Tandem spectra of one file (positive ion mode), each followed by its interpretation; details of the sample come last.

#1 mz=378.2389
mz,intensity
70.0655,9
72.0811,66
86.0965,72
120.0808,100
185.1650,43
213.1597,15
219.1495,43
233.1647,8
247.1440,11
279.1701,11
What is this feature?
Tentatively Val-Ile-Phe, CCC(C)C(NC(=O)C(N)C(C)C)C(=O)NC(Cc1ccccc1)C(=O)O or a related isomer (C20H31N3O4, [M+H]+). Likely class: Polypeptides. Retention 183 s.
Possible structures for C20H31N3O4 [M+H]+ (probability): Val-Leu-Phe, CC(C)CC(NC(=O)C(N)C(C)C)C(=O)NC(Cc1ccccc1)C(=O)O, p=0.19 | Val-Ile-Phe, CCC(C)C(NC(=O)C(N)C(C)C)C(=O)NC(Cc1ccccc1)C(=O)O, p=0.08 | other, p=0.73
Peak formulas, by exact mass: 279.1701 C15H23N2O3+ | 247.1440 C14H19N2O2+ | 233.1647 C14H21N2O+ | 219.1495 C13H19N2O+ | 213.1597 C11H21N2O2+ | 185.1650 C10H21N2O+ | 120.0808 C8H10N+ | 86.0965 C5H12N+ | 72.0811 C4H10N+ | 70.0655 C4H8N+

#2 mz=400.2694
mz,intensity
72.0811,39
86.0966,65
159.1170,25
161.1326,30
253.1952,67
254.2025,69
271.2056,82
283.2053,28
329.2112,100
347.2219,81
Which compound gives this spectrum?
Best ion formula, uncertain: C21H38NO6+. Likely class: Steroids and steroid derivatives. Retention 184 s.
Peak formulas, by exact mass: 347.2219 C21H31O4+ | 329.2112 C21H29O3+ | 283.2053 C20H27O+ | 271.2056 C19H27O+ | 254.2025 C19H26+• | 253.1952 C19H25+ | 161.1326 C12H17+ | 159.1170 C12H15+

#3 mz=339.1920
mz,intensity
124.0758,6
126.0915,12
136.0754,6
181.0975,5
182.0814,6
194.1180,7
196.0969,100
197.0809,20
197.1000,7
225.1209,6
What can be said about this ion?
Fragments with one fitting formula: 126.0915 C7H12NO+, 124.0758 C7H10NO+. Ranked ion formulas (unconfirmed): C17H27N2O5+ (score 0.20, explains 91%). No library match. Retention 167 s.

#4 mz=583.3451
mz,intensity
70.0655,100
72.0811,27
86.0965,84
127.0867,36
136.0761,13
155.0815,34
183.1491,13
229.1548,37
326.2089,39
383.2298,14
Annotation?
Fragments with one fitting formula: 155.0815 C7H11N2O2+, 136.0761 C8H10NO+, 127.0867 C6H11N2O+, 86.0965 C5H12N+, 72.0811 C4H10N+, 70.0655 C4H8N+. Commonly read as 86.0965 (leucine or isoleucine immonium), 70.0655 (proline immonium), though other structures fit. Ranked ion formulas (unconfirmed): C27H47N6O8+ (score 0.29, explains 98%). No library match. Retention 172 s.

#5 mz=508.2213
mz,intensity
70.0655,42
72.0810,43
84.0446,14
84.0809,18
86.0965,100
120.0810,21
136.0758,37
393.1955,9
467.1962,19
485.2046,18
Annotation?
Fragments with one fitting formula: 136.0758 C8H10NO+, 120.0810 C8H10N+, 86.0965 C5H12N+, 84.0809 C5H10N+, 84.0446 C4H6NO+, 72.0810 C4H10N+, 70.0655 C4H8N+. Commonly read as 136.0758 (tyrosine immonium), 120.0810 (phenylalanine immonium), 86.0965 (leucine or isoleucine immonium), though other structures fit. No formula scored well. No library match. Retention 185 s.

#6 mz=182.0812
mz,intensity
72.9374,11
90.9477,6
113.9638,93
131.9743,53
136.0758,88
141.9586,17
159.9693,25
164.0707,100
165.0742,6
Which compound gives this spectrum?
Best ion formula, uncertain: C9H12NO3+. Some main peaks are unassigned, so the spectrum may be mixed. Retention 169 s.

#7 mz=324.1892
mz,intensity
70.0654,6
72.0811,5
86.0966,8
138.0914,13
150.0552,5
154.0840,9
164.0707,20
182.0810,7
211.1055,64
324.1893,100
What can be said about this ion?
Likely formula C14H27N3O4 ([M+Na]+, ion C14H27N3NaO4+). Retention 166 s.
Peak formulas, by exact mass: 324.1893 precursor | 211.1055 C8H16N2NaO3+ | 182.0810 C9H12NO3+ | 164.0707 C9H10NO2+ | 154.0840 C6H13NNaO2+ | 150.0552 C8H8NO2+ | 138.0914 C8H12NO+ | 86.0966 C5H12N+ | 72.0811 C4H10N+ | 70.0654 C4H8N+

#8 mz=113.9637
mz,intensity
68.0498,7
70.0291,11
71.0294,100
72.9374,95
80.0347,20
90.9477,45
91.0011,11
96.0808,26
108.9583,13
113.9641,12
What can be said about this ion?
Likely iron adduct ion: FeC2H4NO+. This scan alone may not settle the call. Retention 181 s.

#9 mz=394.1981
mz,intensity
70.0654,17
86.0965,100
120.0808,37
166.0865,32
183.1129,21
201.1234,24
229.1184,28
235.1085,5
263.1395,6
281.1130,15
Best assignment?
Likely formula C19H27N3O6 ([M+H]+, ion C19H28N3O6+). Retention 173 s.
Possible structures for C19H27N3O6 [M+H]+ (probability): Ile-Asp-Phe, CCC(C)C(N)C(=O)NC(CC(=O)O)C(=O)NC(Cc1ccccc1)C(=O)O, p=0.30 | Leu-Asp-Phe, CC(C)CC(N)C(=O)NC(CC(=O)O)C(=O)NC(Cc1ccccc1)C(=O)O, p=0.12 | other, p=0.58
Peak formulas, by exact mass: 281.1130 C13H17N2O5+ | 263.1395 C14H19N2O3+ | 235.1085 C12H15N2O3+ | 229.1184 C10H17N2O4+ | 201.1234 C9H17N2O3+ | 183.1129 C9H15N2O2+ | 166.0865 C9H12NO2+ | 120.0808 C8H10N+ | 86.0965 C5H12N+ | 70.0654 C4H8N+

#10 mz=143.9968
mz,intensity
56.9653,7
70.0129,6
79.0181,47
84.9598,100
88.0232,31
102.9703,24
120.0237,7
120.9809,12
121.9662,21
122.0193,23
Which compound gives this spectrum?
Likely inorganic or metal-containing ion. This scan alone may not settle the call. Retention 167 s.

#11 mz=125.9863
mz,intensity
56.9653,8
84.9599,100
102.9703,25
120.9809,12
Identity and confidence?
Likely calcium adduct ion: CaC3H4NO2+. Retention 169 s.

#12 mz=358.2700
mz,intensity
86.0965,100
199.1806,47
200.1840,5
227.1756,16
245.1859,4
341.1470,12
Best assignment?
Likely formula C18H35N3O4 ([M+H]+, ion C18H36N3O4+). Retention 183 s.
Possible structures for C18H35N3O4 [M+H]+ (probability): Leu-leu-leu, CC(C)CC(N)C(=O)NC(CC(C)C)C(=O)NC(CC(C)C)C(=O)O, p=0.15 | Ile-Ile-Ile, CCC(C)C(N)C(=O)NC(C(=O)NC(C(=O)O)C(C)CC)C(C)CC, p=0.04 | other, p=0.81
Peak formulas, by exact mass: 245.1859 C12H25N2O3+ | 227.1756 C12H23N2O2+ | 199.1806 C11H23N2O+ | 86.0965 C5H12N+

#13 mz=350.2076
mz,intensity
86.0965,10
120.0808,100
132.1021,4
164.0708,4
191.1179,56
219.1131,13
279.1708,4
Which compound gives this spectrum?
Tentatively Ala-Phe-Ile, CCC(C)C(NC(=O)C(Cc1ccccc1)NC(=O)C(C)N)C(=O)O or a related isomer (C18H27N3O4, [M+H]+). Retention 177 s.
Possible structures for C18H27N3O4 [M+H]+ (probability): Ala-Phe-Leu, CC(C)CC(NC(=O)C(Cc1ccccc1)NC(=O)C(C)N)C(=O)O, p=0.16 | Ala-Phe-Ile, CCC(C)C(NC(=O)C(Cc1ccccc1)NC(=O)C(C)N)C(=O)O, p=0.12 | other, p=0.72
Peak formulas, by exact mass: 279.1708 C15H23N2O3+ | 219.1131 C12H15N2O2+ | 191.1179 C11H15N2O+ | 164.0708 C9H10NO2+ | 132.1021 C6H14NO2+ | 120.0808 C8H10N+ | 86.0965 C5H12N+

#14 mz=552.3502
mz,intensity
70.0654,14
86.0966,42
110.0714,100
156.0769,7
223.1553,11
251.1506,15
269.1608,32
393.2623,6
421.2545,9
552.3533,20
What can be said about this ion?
Best ion formula, uncertain: C26H46N7O6+. Retention 182 s.
Peak formulas, by exact mass: 552.3533 precursor | 421.2545 C20H33N6O4+ | 269.1608 C12H21N4O3+ | 251.1506 C12H19N4O2+ | 223.1553 C11H19N4O+ | 156.0769 C6H10N3O2+ | 110.0714 C5H8N3+ | 86.0966 C5H12N+ | 70.0654 C4H8N+

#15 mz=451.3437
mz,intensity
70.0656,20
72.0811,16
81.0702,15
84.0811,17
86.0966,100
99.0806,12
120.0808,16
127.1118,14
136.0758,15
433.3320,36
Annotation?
Ranked ion formulas (unconfirmed): C28H43N4O+ (score 0.51, explains 83%). Top candidate: [M+H]+ of C28H42N4O. Under C28H43N4O+: main product ions: 433.3320 C28H41N4+, 136.0758 C8H10NO+, 127.1118 C8H15O+, 120.0808 C8H10N+, 99.0806 C6H11O+, 86.0966 C5H12N+, 84.0811 C5H10N+, 81.0702 C6H9+, 72.0811 C4H10N+, 70.0656 C4H8N+. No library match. Retention 185 s.

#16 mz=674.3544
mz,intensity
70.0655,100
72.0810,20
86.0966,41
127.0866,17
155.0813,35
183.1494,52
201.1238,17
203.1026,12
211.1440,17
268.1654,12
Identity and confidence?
Fragments with one fitting formula: 127.0866 C6H11N2O+, 86.0966 C5H12N+, 72.0810 C4H10N+, 70.0655 C4H8N+. Commonly read as 86.0966 (leucine or isoleucine immonium), 70.0655 (proline immonium), though other structures fit. No formula scored well. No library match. Retention 176 s.

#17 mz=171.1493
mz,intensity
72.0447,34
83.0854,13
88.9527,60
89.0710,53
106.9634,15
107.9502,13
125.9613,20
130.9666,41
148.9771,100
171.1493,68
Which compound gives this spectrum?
Best ion formula, uncertain: C9H19N2O+. Some main peaks are unassigned, so the spectrum may be mixed. Retention 175 s.

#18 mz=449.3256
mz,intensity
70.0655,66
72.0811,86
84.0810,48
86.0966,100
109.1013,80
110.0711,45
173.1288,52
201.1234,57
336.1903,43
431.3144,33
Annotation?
Losses from the precursor: H2O to 431.3144. Fragments with one fitting formula: 173.1288 C8H17N2O2+, 110.0711 C5H8N3+, 109.1013 C8H13+, 86.0966 C5H12N+, 84.0810 C5H10N+, 72.0811 C4H10N+, 70.0655 C4H8N+. Commonly read as 110.0711 (histidine immonium), 86.0966 (leucine or isoleucine immonium), 84.0810 (lysine or pipecolate immonium), though other structures fit. No formula scored well. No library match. Retention 165 s.

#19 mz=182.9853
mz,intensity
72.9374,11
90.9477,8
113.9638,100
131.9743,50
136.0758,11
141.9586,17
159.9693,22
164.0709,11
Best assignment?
Likely inorganic or metal-containing ion. Retention 171 s.

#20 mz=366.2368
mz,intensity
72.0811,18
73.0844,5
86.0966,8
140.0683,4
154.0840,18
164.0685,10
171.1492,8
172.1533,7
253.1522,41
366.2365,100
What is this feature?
Likely formula C17H33N3O4 ([M+Na]+, ion C17H33N3NaO4+). Retention 165 s.
Peak formulas, by exact mass: 366.2365 precursor | 253.1522 C11H22N2NaO3+ | 171.1492 C9H19N2O+ | 164.0685 C7H11NNaO2+ | 154.0840 C6H13NNaO2+ | 140.0683 C5H11NNaO2+ | 86.0966 C5H12N+ | 72.0811 C4H10N+

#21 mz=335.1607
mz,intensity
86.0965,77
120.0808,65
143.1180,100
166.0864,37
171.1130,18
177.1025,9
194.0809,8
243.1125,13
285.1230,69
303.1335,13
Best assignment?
Best ion formula, uncertain: C17H23N2O5+. This scan alone may not settle the call. Retention 179 s.
Peak formulas, by exact mass: 303.1335 C16H19N2O4+ | 285.1230 C16H17N2O3+ | 243.1125 C14H15N2O2+ | 194.0809 C10H12NO3+ | 177.1025 C10H13N2O+ | 171.1130 C8H15N2O2+ | 166.0864 C9H12NO2+ | 143.1180 C7H15N2O+ | 120.0808 C8H10N+ | 86.0965 C5H12N+

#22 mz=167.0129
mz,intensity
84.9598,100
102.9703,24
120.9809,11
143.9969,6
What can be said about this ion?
Likely inorganic or metal-containing ion. Retention 168 s.

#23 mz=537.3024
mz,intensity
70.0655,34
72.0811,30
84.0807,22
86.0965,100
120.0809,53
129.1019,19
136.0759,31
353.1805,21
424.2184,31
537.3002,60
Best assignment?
Best ion formula, uncertain: C23H42N6NaO7+. This spectrum alone may not be enough to confirm it. Retention 178 s.
Peak formulas, by exact mass: 537.3002 precursor | 353.1805 C14H26N4NaO5+ | 136.0759 C8H10NO+ | 129.1019 C6H13N2O+ | 120.0809 C8H10N+ | 86.0965 C5H12N+ | 84.0807 C5H10N+ | 72.0811 C4H10N+ | 70.0655 C4H8N+

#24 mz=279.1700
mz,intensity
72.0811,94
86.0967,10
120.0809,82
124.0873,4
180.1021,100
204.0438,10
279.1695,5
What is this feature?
Tentatively COC(=O)C(Cc1ccccc1)NC(=O)C(N)C(C)C or a related isomer (C15H22N2O3, [M+H]+). Retention 174 s.
Possible structures for C15H22N2O3 [M+H]+ (probability): COC(=O)C(Cc1ccccc1)NC(=O)C(N)C(C)C, p=0.59 | methyl 2-(2-aminopentanoylamino)-3-phenylpropanoate, CCCC(N)C(=O)NC(Cc1ccccc1)C(=O)OC, p=0.08 | other, p=0.33
Peak formulas, by exact mass: 279.1695 precursor | 180.1021 C10H14NO2+ | 120.0809 C8H10N+ | 86.0967 C5H12N+ | 72.0811 C4H10N+

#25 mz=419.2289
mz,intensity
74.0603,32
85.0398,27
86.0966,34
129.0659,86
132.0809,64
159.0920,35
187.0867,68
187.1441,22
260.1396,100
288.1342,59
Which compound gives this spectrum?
Tentatively CCC(C)C(NC(=O)C(Cc1c[nH]c2ccccc12)NC(=O)C(N)C(C)O)C(=O)O or a related isomer (C21H30N4O5, [M+H]+). Likely class: Polypeptides. Retention 183 s.
Peak formulas, by exact mass: 288.1342 C15H18N3O3+ | 260.1396 C14H18N3O2+ | 187.1441 C9H19N2O2+ | 187.0867 C11H11N2O+ | 159.0920 C10H11N2+ | 132.0809 C9H10N+ | 129.0659 C5H9N2O2+ | 86.0966 C5H12N+ | 85.0398 C3H5N2O+ | 74.0603 C3H8NO+

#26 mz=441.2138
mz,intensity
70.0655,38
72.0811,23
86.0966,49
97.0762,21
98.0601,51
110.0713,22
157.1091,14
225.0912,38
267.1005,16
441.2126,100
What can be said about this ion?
Likely formula C23H28N4O5 ([M+H]+, ion C23H29N4O5+). Retention 181 s.
Possible structures for C23H28N4O5 [M+H]+ (probability): N=C(N)NCCCCNC(=O)C1c2cc(CCC(=O)O)ccc2OC1c1ccc(O)cc1 (in silico), p=0.13 | N=C(N)NCCCCNC(=O)C1C(c2ccc(O)cc2)C(C(=O)O)C1c1ccc(O)cc1 (in silico), p=0.03 | other, p=0.84
Peak formulas, by exact mass: 441.2126 precursor | 267.1005 C15H13N3O2+• | 225.0912 C15H13O2+ | 157.1091 C6H13N4O+ | 110.0713 C5H8N3+ | 98.0601 C5H8NO+ | 97.0762 C5H9N2+ | 86.0966 C5H12N+ | 72.0811 C4H10N+ | 70.0655 C4H8N+

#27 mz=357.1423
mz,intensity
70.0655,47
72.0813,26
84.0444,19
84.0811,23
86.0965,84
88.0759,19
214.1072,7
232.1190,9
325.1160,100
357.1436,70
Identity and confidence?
Losses from the precursor: CH4O to 325.1160. Fragments with one fitting formula: 88.0759 C4H10NO+, 86.0965 C5H12N+, 84.0811 C5H10N+, 84.0444 C4H6NO+, 72.0813 C4H10N+, 70.0655 C4H8N+. Commonly read as 86.0965 (leucine or isoleucine immonium), 84.0811 (lysine or pipecolate immonium), 84.0444 (glutamate or glutamine fragment), though other structures fit. No formula scored well. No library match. Retention 164 s.

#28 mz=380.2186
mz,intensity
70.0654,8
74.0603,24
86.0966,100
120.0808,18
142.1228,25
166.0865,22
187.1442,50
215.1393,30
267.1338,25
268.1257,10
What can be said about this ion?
Tentatively Ile-Thr-Phe, CCC(C)C(N)C(=O)NC(C(=O)NC(Cc1ccccc1)C(=O)O)C(C)O or a related isomer (C19H29N3O5, [M+H]+). Retention 171 s.
Possible structures for C19H29N3O5 [M+H]+ (probability): Ile-Thr-Phe, CCC(C)C(N)C(=O)NC(C(=O)NC(Cc1ccccc1)C(=O)O)C(C)O, p=0.57 | Leu-Thr-Phe, CC(C)CC(N)C(=O)NC(C(=O)NC(Cc1ccccc1)C(=O)O)C(C)O, p=0.08 | other, p=0.35
Peak formulas, by exact mass: 267.1338 C13H19N2O4+ | 215.1393 C10H19N2O3+ | 187.1442 C9H19N2O2+ | 166.0865 C9H12NO2+ | 142.1228 C8H16NO+ | 120.0808 C8H10N+ | 86.0966 C5H12N+ | 74.0603 C3H8NO+ | 70.0654 C4H8N+

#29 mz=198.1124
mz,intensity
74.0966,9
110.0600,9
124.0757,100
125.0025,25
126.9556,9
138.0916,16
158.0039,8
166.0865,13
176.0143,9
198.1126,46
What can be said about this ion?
Best ion formula, uncertain: C10H16NO3+. Retention 180 s.
Peak formulas, by exact mass: 198.1126 precursor | 166.0865 C9H12NO2+ | 138.0916 C8H12NO+ | 124.0757 C7H10NO+ | 110.0600 C6H8NO+ | 74.0966 C4H12N+

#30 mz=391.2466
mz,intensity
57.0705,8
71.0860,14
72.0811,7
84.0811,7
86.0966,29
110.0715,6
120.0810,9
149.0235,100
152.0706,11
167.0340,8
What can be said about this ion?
Fragments with one fitting formula: 152.0706 C8H10NO2+, 120.0810 C8H10N+, 110.0715 C5H8N3+, 86.0966 C5H12N+, 84.0811 C5H10N+, 72.0811 C4H10N+, 71.0860 C5H11+, 57.0705 C4H9+. Commonly read as 86.0966 (leucine or isoleucine immonium), though other structures fit. No formula scored well. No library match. Retention 181 s.
